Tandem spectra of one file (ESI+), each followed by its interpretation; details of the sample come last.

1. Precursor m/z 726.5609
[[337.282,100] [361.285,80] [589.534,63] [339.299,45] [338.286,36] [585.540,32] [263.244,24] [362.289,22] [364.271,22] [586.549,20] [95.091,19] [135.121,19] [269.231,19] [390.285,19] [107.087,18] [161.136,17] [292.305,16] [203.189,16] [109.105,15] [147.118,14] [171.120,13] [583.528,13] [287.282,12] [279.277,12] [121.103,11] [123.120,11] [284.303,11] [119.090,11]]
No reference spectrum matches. Formula: undetermined. Neutral losses: C2H8NO4P to 585.540. Small ions: 147.118 C11H15+. RT 12.4 min.

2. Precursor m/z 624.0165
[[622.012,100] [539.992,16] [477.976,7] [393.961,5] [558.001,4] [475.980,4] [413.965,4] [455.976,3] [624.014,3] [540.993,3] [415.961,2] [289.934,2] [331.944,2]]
Reads as inorganic or metal-containing ion. Confidence 0.80. RT 13.2 min.

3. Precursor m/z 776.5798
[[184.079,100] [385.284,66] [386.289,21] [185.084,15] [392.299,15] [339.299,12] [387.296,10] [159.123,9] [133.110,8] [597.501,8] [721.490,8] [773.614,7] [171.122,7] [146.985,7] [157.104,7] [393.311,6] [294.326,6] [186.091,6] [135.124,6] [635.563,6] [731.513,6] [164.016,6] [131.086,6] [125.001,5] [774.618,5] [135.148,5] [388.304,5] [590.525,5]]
Ion formula probably C42H83NO9P+. RT 12.7 min.

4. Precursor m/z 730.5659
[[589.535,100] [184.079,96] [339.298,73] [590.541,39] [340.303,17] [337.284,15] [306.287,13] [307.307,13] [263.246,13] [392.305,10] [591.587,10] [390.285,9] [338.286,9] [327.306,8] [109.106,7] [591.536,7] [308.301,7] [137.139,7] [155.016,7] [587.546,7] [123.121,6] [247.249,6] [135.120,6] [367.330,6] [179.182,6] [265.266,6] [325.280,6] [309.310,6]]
Ion formula probably C41H81NO7P+. A better scan would help confirm this. Much of the strong signal is not assigned to this ion. RT 12.4 min.

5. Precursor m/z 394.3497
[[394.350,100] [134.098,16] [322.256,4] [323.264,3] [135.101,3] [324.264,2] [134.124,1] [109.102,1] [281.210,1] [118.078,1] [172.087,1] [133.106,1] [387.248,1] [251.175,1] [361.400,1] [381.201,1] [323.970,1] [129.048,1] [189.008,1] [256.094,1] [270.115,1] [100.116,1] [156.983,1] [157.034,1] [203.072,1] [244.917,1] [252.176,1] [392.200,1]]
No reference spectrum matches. Formula candidates: C25H48NS+ 0.11. Small ions: 134.098 C9H12N+, 109.102 C8H13+. RT 12.3 min.

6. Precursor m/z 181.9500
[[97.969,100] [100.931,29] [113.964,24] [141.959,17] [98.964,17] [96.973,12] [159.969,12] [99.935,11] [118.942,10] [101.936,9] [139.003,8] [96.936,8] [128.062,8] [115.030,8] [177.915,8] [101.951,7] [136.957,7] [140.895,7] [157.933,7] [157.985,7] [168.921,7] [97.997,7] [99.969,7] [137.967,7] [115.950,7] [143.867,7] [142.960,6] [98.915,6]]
Reads as inorganic or metal-containing ion. A better scan would help confirm this. Confidence 0.78. RT 16.6 min.

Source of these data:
Species: Homo sapiens
Instrument: maXis
Preparation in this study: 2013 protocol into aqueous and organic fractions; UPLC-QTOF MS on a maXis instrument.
Sample: method: organic extract, maXis; material: gastrointestinal mucosal biopsy or stool
Project: Human dataset
